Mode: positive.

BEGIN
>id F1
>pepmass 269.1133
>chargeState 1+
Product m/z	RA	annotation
205.0972	100	C11H13N2O2+ (loss of CH2O2 + H2O)
134.0964	78	C9H12N+ (loss of C3H5NO5)
178.0864	71	C10H12NO2+ (loss of C2H5NO3)
161.1077	56	C10H13N2+ (loss of C2H4O5)
266.9347	9
63.0629	6
54.0246	6
END
Ion C12H17N2O5+, likely [M+H]+ of C12H16N2O5; structure open. Likely class: Carboxylic acids and derivatives. (p = 0.89). Retention 2.0 min.
Candidates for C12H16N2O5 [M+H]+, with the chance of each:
NC(CCCCn1c(C=O)ccc1C(=O)O)C(=O)O (in silico): 19%
something else: 81%

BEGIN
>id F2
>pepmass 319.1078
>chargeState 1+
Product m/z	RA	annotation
319.1074	100	C14H20N2NaO3S+ precursor
304.0849	22	C13H17N2NaO3S+•
129.1561	6
END
Tentative composition C14H20N2NaO3S+. Another ion of the same compound would help confirm this. (p = 0.52). Retention 2.6 min.

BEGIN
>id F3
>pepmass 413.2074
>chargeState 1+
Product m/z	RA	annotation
177.0544	100	C10H9O3+
237.1604	13	C13H21N2O2+ (loss of C10H8O3)
145.0286	10	C9H5O2+
59.9201	6
END
Ion C23H29N2O5+, likely [M+H]+ of C23H28N2O5; structure open. Likely class: Cinnamic acids and derivatives. A better scan would help confirm this. (p = 0.83). Retention 3.6 min.
Candidates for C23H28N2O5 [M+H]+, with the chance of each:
COc1cc(C=CC(=O)NCCCCNC(=O)CCc2ccc(O)cc2)ccc1O (in silico): 13%
COc1cc(C=CC(=O)N(CCCCN)C(=O)CCc2ccc(O)cc2)ccc1O (in silico): 3%
something else: 84%

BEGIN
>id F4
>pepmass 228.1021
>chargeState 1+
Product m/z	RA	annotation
182.0964	100	C13H12N+ (loss of CH2O2)
228.1016	97	C14H14NO2+ precursor
70.0653	12	C4H8N+ (loss of C10H6O2)
157.0604	7
174.8612	6
135.8317	6
END
Ion C14H14NO2+, likely [M+H]+ of C14H13NO2; structure open. (p = 0.88). Retention 3.7 min.

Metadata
Organism: Rattus
Acquired on: Q Exactive
Preparation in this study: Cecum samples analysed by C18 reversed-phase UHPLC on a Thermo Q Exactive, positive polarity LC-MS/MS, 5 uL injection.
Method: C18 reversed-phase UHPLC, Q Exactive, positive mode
Material: cecum
Study: SEED - Rat Cecum
